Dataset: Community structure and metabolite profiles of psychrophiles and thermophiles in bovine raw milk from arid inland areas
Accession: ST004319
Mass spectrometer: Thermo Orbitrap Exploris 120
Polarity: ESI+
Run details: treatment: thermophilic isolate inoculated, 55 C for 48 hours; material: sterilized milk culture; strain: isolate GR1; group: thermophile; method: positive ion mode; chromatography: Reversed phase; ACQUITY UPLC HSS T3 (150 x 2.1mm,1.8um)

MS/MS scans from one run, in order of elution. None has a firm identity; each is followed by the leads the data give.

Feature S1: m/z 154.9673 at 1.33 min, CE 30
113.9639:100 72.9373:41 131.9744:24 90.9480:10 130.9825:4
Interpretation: Likely inorganic or metal-containing ion. Confidence 0.80. The spectrum may be mixed.

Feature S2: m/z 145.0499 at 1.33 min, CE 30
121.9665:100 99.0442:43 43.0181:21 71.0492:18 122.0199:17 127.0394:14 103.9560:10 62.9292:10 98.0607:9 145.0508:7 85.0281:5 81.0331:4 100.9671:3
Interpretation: Ion formula C6H9O4+; adduct and structure open. Some main peaks are unassigned, so the spectrum may be mixed. The spectrum may be mixed.

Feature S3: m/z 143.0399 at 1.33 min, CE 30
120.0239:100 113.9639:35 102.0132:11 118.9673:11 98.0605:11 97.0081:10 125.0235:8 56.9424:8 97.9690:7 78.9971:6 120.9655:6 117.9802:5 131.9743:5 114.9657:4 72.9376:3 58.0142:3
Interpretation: Fragments with one fitting formula: 98.0605 C5H8NO+. Formula: undetermined. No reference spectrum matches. The spectrum may be mixed.

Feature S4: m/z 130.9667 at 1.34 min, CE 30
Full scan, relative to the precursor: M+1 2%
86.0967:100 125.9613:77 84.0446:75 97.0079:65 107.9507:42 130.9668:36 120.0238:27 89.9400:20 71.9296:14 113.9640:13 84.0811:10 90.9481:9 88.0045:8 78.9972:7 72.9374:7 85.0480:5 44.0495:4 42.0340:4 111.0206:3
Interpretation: Formula: undetermined. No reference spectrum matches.

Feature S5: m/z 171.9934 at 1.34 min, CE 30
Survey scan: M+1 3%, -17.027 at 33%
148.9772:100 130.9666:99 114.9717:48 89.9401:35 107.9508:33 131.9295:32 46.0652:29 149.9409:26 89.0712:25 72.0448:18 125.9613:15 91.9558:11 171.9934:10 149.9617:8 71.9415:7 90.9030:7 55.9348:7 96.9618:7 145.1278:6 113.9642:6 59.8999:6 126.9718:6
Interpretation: Likely inorganic or metal-containing ion. Confidence 0.80.

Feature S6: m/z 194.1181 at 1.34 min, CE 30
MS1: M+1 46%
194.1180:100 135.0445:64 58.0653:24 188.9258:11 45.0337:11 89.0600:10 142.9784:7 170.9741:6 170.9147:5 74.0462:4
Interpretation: Neutral losses: C3H9N to 135.0445. Fragments with one fitting formula: 89.0600 C4H9O2+, 58.0653 C3H8N+, 45.0337 C2H5O+. Commonly read as 89.0600 (polyethylene glycol unit), though other structures fit. Formula: undetermined. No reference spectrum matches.

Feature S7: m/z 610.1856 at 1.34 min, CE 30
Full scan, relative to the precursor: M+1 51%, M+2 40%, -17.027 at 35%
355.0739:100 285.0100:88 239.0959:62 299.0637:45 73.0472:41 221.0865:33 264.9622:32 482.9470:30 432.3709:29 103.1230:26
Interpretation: Likely siloxane background ion. Confidence 0.95.

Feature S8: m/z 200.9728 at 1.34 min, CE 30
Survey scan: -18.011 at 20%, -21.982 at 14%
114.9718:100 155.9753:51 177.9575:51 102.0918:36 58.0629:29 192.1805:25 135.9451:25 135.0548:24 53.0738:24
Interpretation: Likely inorganic or metal-containing ion. This scan alone may not settle the call. Confidence 0.78.

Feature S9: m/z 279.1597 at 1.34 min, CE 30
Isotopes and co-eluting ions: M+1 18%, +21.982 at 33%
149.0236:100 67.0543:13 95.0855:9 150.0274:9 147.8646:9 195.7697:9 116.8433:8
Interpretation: [M+H]+ of C16H22O4; a weak lead is Dibutyl phthalate, CCCCOC(=O)c1ccccc1C(=O)OCCCC or something close to it. Likely class: Benzene and substituted derivatives. Confidence 0.65.
Chance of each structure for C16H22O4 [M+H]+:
  Dibutyl phthalate, CCCCOC(=O)c1ccccc1C(=O)OCCCC (0.65)
  Diisobutyl phthalate, CC(C)COC(=O)c1ccccc1C(=O)OCC(C)C (0.08)
  none of these (0.27)
Annotated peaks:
  m/z 67.0543 C5H7+
  m/z 95.0855 C7H11+ (loss of C9H12O4)
  m/z 149.0236 C8H5O3+ (loss of C8H18O)

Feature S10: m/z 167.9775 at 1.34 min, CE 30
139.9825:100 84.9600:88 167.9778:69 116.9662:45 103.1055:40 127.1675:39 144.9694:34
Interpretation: Likely inorganic or metal-containing ion. Confidence 0.80. The spectrum may be mixed.

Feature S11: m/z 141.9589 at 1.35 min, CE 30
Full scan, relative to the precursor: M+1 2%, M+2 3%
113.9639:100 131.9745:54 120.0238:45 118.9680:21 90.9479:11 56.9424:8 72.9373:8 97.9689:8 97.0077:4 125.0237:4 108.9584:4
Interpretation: Likely inorganic or metal-containing ion. Confidence 0.80.

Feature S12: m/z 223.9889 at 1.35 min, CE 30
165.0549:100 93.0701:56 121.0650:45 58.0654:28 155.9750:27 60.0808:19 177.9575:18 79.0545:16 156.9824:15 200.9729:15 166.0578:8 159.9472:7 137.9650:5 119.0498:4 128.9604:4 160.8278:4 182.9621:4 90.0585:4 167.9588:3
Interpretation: Formula: undetermined. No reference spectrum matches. The spectrum may be mixed.

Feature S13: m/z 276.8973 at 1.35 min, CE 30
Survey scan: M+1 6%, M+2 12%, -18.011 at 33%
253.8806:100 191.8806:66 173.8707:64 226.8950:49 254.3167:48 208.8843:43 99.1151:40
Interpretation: Likely inorganic or metal-containing ion. Confidence 0.80.

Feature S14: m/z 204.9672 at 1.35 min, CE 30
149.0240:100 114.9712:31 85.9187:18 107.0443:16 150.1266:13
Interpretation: Likely inorganic or metal-containing ion. This scan alone may not settle the call. Confidence 0.78. The spectrum may be mixed.

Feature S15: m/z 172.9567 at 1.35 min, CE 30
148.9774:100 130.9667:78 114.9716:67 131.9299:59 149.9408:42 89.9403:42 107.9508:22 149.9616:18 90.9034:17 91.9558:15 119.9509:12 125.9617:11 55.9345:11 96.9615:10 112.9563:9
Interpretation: Likely inorganic or metal-containing ion. Confidence 0.80. The spectrum may be mixed.
